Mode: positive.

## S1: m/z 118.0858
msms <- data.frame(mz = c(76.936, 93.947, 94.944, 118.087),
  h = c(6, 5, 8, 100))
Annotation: Best ion formula, uncertain: C5H12NO2+. Retention 7.1 min.

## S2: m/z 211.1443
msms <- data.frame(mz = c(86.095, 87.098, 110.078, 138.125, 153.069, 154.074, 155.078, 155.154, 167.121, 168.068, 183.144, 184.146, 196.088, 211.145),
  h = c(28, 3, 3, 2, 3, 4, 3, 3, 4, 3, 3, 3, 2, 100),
  ion = c("C5H12N+", NA, NA, NA, NA, NA, NA, "C9H19N2+ (C2O2 lost)", NA, NA, NA, NA, NA, "precursor"))
Annotation: Likely formula C11H18N2O2 ([M+H]+, ion C11H19N2O2+). Retention 7.2 min.
Chance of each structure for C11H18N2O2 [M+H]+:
  Cyclo(proline-leucine), CC(C)CC1NC(=O)C2CCCN2C1=O (0.17)
  not listed (0.83)

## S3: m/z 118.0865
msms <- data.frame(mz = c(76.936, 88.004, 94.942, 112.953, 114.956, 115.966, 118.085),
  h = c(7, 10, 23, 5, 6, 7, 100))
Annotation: Best ion formula, uncertain: C5H12NO2+. This scan alone may not settle the call. Retention 7.3 min.

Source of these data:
Organism listed for the study: Escherichia coli
MS platform: maXis 4G
Sample: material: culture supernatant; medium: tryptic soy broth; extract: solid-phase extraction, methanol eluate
Dataset: AMG Bloom Attack
